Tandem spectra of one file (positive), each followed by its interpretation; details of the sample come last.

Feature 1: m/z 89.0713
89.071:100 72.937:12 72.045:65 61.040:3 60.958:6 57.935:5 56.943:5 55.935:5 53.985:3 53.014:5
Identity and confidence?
Likely formula C3H8N2O ([M+H]+, ion C3H9N2O+). tR 193 s.
Ranked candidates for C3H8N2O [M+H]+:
- 1,1-Dimethylurea, CN(C)C(N)=O 0.15
- ethylurea, CCNC(N)=O 0.08
- alaninamide, CC(N)C(N)=O 0.06
- beta-alaninamide, NCCC(N)=O 0.05
- other 0.66
Assigned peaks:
- 72.045 C3H6NO+ loss of NH3
- 89.071 precursor

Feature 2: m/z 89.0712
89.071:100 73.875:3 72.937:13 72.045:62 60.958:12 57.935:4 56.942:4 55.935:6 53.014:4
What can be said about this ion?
Likely formula C3H8N2O ([M+H]+, ion C3H9N2O+). tR 195 s.
Ranked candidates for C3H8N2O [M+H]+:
- 1,1-Dimethylurea, CN(C)C(N)=O 0.15
- ethylurea, CCNC(N)=O 0.08
- alaninamide, CC(N)C(N)=O 0.06
- beta-alaninamide, NCCC(N)=O 0.05
- other 0.66
Assigned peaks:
- 72.045 C3H6NO+ loss of NH3
- 89.071 precursor

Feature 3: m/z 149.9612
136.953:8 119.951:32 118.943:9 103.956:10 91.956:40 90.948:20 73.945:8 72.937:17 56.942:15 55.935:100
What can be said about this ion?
Reads as inorganic or metal-containing ion. tR 195 s.

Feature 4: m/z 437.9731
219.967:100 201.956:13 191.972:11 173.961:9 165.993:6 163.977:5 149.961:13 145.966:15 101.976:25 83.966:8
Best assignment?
Reads as inorganic or metal-containing ion. tR 193 s.

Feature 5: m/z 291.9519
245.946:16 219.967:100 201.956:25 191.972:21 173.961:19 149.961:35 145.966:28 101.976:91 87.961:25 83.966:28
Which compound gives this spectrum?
Reads as inorganic or metal-containing ion. tR 193 s.

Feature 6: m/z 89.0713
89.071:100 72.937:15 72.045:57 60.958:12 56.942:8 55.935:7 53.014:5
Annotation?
Likely formula C3H8N2O ([M+H]+, ion C3H9N2O+). tR 198 s.
Ranked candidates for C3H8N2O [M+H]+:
- 1,1-Dimethylurea, CN(C)C(N)=O 0.15
- ethylurea, CCNC(N)=O 0.08
- alaninamide, CC(N)C(N)=O 0.06
- beta-alaninamide, NCCC(N)=O 0.05
- other 0.66
Assigned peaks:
- 72.045 C3H6NO+ loss of NH3
- 89.071 precursor

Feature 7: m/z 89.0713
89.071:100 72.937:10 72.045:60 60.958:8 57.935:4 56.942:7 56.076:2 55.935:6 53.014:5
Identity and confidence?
Likely formula C3H8N2O ([M+H]+, ion C3H9N2O+). tR 190 s.
Ranked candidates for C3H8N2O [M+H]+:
- 1,1-Dimethylurea, CN(C)C(N)=O 0.15
- ethylurea, CCNC(N)=O 0.08
- alaninamide, CC(N)C(N)=O 0.06
- beta-alaninamide, NCCC(N)=O 0.05
- other 0.66
Assigned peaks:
- 72.045 C3H6NO+ loss of NH3
- 89.071 precursor

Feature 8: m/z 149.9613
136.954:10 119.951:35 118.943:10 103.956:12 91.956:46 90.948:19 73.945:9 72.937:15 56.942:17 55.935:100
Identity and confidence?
Reads as inorganic or metal-containing ion. tR 191 s.

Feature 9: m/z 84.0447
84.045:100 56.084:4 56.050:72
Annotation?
The ion is C4H6NO+. A better scan would help confirm this. tR 190 s.
Assigned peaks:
- 56.050 C3H6N+ loss of CO
- 84.045 precursor

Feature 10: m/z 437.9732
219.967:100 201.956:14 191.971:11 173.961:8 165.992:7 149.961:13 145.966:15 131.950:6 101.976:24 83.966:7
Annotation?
Reads as inorganic or metal-containing ion. tR 190 s.

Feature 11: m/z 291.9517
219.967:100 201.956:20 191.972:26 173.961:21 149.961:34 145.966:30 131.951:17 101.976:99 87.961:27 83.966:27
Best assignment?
Reads as inorganic or metal-containing ion. tR 199 s.

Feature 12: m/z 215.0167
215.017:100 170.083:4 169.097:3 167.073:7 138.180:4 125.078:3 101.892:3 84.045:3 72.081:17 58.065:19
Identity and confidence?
Ion formula probably C6H8NaO7+. tR 189 s.

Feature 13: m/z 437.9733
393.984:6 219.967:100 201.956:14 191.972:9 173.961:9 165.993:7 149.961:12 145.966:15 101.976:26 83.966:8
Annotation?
Reads as inorganic or metal-containing ion. tR 196 s.

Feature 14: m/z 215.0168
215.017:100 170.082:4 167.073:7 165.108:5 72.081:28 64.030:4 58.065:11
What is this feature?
Ion formula probably C6H8NaO7+. This ion alone may not settle the call. tR 192 s.

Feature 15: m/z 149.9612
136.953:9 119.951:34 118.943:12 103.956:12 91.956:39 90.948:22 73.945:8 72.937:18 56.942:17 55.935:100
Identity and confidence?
Reads as inorganic or metal-containing ion. tR 199 s.

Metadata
Instrument: Orbitrap ID-X
Preparation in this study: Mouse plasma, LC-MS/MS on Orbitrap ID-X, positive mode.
Run type: pooled QC
Method: positive mode, Orbitrap ID-X
Dataset: Snake Metabolomics bothrops Daboia
Accession: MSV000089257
